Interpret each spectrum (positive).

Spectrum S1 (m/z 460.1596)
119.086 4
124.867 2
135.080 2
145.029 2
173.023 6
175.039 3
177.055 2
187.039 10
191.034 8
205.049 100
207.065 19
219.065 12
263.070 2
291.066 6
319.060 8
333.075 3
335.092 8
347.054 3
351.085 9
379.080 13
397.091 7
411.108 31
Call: Tentative composition C23H26NO9+. RT 5.1 min.
Annotated peaks: 119.086 C9H11+; 187.039 C11H7O3+; 191.034 C10H7O4+; 205.049 C11H9O4+; 207.065 C11H11O4+; 219.065 C12H11O4+; 335.092 C20H15O5+; 411.108 C22H19O8+

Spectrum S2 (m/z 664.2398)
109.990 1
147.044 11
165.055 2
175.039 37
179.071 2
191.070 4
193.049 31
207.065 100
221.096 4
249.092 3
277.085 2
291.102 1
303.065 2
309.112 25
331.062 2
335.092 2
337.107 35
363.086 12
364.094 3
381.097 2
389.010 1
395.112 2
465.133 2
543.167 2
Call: Candidate ion formulas, none certain: C35H38NO12+ 0.12. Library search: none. RT 5.2 min.

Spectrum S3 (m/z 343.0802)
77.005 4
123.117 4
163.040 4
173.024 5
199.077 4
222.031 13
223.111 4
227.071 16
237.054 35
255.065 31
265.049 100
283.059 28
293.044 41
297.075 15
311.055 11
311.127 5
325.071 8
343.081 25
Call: Tentative composition C18H15O7+. RT 4.7 min.
Annotated peaks: 163.040 C9H7O3+; 227.071 C14H11O3+; 237.054 C15H9O3+; 255.065 C15H11O4+; 265.049 C16H9O4+; 293.044 C17H9O5+; 297.075 C17H13O5+; 311.055 C17H11O6+; 325.071 C18H13O6+; 343.081 precursor

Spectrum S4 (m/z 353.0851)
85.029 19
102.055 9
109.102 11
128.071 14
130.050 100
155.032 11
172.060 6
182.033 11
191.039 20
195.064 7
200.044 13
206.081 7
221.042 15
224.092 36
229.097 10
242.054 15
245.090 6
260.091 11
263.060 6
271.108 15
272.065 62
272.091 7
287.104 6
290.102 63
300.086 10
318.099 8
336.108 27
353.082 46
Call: Fragments with one fitting formula: 130.050 C5H8NO3+, 128.071 C6H10NO2+, 109.102 C8H13+, 102.055 C4H8NO2+, 85.029 C4H5O2+. No confident formula. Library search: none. RT 2.7 min.

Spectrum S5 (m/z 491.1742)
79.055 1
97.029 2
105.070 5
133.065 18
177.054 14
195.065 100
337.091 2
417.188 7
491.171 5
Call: Fragments with one fitting formula: 105.070 C8H9+. Candidate ion formulas, none certain: C26H27N4O4S+ 0.24. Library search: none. RT 3.7 min.

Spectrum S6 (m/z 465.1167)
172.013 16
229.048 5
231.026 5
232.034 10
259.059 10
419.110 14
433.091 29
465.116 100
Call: Tentative composition C23H22NaO9+. Another ion of the same compound would help confirm this. RT 4.8 min.
Annotated peaks: 172.013 C8H5NaO3+•; 229.048 C11H10NaO4+; 231.026 C10H8NaO5+; 232.034 C10H9NaO5+•; 259.059 C12H12NaO5+; 419.110 C22H20NaO7+; 433.091 C22H18NaO8+; 465.116 precursor

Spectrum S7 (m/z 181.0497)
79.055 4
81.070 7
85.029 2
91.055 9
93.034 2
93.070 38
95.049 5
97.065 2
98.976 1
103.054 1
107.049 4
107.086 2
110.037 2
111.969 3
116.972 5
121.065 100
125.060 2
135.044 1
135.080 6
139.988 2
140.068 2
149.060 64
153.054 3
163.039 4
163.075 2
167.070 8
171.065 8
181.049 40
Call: Tentative composition C9H9O4+. This scan alone may not settle the call. RT 3.5 min.
Annotated peaks: 81.070 C6H9+; 91.055 C7H7+; 93.070 C7H9+; 95.049 C6H7O+; 107.049 C7H7O+; 163.039 C9H7O3+; 181.049 precursor

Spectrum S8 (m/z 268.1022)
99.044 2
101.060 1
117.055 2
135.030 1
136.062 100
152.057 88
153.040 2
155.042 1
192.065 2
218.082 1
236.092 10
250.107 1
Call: Tentative composition C9H18NO8+. Another ion of the same compound would help confirm this. RT 0.9 min.

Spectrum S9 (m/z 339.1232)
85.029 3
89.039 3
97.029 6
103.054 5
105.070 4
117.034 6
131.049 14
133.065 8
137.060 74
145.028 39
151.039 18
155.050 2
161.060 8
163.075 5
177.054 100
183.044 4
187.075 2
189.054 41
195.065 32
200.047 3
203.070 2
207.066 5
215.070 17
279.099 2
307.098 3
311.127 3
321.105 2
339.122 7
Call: Likely formula C20H18O5 ([M+H]+, ion C20H19O5+). RT 3.6 min.
Annotated peaks: 97.029 C5H5O2+; 103.054 C8H7+; 105.070 C8H9+; 117.034 C8H5O+; 131.049 C9H7O+; 133.065 C9H9O+; 137.060 C8H9O2+; 145.028 C9H5O2+; 151.039 C8H7O3+; 161.060 C10H9O2+; 163.075 C10H11O2+; 177.054 C10H9O3+; 189.054 C11H9O3+; 195.065 C10H11O4+; 207.066 C11H11O4+; 215.070 C13H11O3+; 339.122 precursor

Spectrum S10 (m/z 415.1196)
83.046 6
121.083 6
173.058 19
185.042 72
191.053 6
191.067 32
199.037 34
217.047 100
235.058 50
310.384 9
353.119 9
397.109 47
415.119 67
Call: Losses from the precursor: H2O to 397.109, C6H12O6 to 235.058. No confident formula. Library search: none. RT 2.1 min.

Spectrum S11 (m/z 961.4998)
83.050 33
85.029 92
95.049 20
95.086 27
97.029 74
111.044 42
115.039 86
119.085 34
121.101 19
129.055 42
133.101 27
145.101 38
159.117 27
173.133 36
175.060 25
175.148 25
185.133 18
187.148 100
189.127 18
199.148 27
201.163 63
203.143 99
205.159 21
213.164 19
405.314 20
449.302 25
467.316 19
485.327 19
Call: [M+H]+ of C47H76O20; a weak lead is CC1OC(OC2C(OC(=O)C34CCC(C)(C)CC3C3=CCC5C6(C)CC(O)C(OC7OC(CO)C(O)C(O)C7O)C(C)(CO)C6C(O)CC5(C)C3(C)CC4O)OCC(O)C2O)C(O)C(O)C1O or something close to it. Class: Prenol lipids. RT 3.9 min.
Annotated peaks: 83.050 C5H7O+; 85.029 C4H5O2+; 95.049 C6H7O+; 95.086 C7H11+; 97.029 C5H5O2+; 111.044 C6H7O2+; 115.039 C5H7O3+; 119.085 C9H11+; 121.101 C9H13+; 129.055 C6H9O3+; 133.101 C10H13+; 145.101 C11H13+; 159.117 C12H15+; 173.133 C13H17+; 175.060 C7H11O5+; 175.148 C13H19+; 185.133 C14H17+; 187.148 C14H19+; 189.127 C13H17O+; 199.148 C15H19+; 201.163 C15H21+; 203.143 C14H19O+; 205.159 C14H21O+; 213.164 C16H21+; 467.316 C30H43O4+; 485.327 C30H45O5+

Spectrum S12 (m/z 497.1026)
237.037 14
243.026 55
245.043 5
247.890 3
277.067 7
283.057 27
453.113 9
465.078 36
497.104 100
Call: Losses from the precursor: CH4O to 465.078, CO2 to 453.113. Candidate ion formulas, none certain: C27H22NaO6S+ 0.40. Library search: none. RT 4.5 min.

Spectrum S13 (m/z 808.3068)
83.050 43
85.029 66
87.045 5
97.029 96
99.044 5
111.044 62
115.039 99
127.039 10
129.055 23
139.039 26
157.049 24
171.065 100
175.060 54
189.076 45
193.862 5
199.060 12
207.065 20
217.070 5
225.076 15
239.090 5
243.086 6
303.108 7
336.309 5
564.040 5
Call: Tentative composition C31H54NO23+. RT 3.0 min.
Annotated peaks: 83.050 C5H7O+; 85.029 C4H5O2+; 87.045 C4H7O2+; 97.029 C5H5O2+; 99.044 C5H7O2+; 111.044 C6H7O2+; 115.039 C5H7O3+; 127.039 C6H7O3+; 129.055 C6H9O3+; 139.039 C7H7O3+; 157.049 C7H9O4+; 171.065 C8H11O4+; 175.060 C7H11O5+; 189.076 C8H13O5+; 199.060 C9H11O5+; 207.065 C11H11O4+; 217.070 C9H13O6+; 225.076 C11H13O5+; 243.086 C11H15O6+; 303.108 C13H19O8+

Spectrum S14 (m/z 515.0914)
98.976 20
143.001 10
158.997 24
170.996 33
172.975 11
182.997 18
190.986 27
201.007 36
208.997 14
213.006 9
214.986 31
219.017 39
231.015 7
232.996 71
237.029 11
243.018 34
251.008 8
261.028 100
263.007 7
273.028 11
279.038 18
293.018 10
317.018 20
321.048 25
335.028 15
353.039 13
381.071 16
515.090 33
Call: Losses from the precursor: C6H10O5 to 353.039, C6H12O6 to 335.028, C12H20O10 to 190.986. No confident formula. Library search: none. RT 0.8 min.

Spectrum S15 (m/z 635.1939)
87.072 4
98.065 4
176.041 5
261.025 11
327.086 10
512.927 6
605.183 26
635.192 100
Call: Tentative composition C28H36NaO15+. RT 3.1 min.
Annotated peaks: 261.025 C9H9O9+; 327.086 C18H15O6+; 605.183 C27H34NaO14+; 635.192 precursor

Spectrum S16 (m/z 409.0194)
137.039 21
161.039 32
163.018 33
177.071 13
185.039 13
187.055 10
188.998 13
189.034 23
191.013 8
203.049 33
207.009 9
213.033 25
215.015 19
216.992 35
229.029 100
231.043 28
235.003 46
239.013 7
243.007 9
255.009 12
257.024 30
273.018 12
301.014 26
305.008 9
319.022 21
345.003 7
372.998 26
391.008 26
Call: Likely metal adduct ion. RT 0.9 min.

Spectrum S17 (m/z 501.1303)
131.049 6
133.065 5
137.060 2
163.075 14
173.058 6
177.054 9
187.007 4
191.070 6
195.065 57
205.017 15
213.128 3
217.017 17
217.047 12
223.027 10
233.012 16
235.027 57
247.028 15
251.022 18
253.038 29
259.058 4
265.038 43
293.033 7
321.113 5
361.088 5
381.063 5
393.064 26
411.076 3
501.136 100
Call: Candidate ion formulas, none certain: C15H25N4O15+ 0.27. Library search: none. RT 3.3 min.

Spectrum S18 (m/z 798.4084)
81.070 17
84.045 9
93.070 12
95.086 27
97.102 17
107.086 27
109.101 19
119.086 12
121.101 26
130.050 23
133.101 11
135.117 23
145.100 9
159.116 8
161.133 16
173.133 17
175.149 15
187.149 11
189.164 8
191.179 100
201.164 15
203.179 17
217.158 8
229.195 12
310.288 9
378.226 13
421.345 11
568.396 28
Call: Tentative composition C40H64NO13S+. RT 7.4 min.
Annotated peaks: 81.070 C6H9+; 84.045 C4H6NO+; 93.070 C7H9+; 95.086 C7H11+; 97.102 C7H13+; 107.086 C8H11+; 109.101 C8H13+; 119.086 C9H11+; 121.101 C9H13+; 130.050 C5H8NO3+; 133.101 C10H13+; 135.117 C10H15+; 159.116 C12H15+; 161.133 C12H17+; 173.133 C13H17+; 175.149 C13H19+; 187.149 C14H19+; 189.164 C14H21+; 191.179 C14H23+; 201.164 C15H21+; 203.179 C15H23+; 229.195 C17H25+; 378.226 C25H32NS+

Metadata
Sample origin: Stachytarpheta cayennensis
Mass spectrometer: Q Exactive
Sample: method: C18 reverse phase, positive mode, Q Exactive; material: plant; extract: methanol-water (4:1); latitude and longitude as deposited: 21.64 N, 158.06 W
Data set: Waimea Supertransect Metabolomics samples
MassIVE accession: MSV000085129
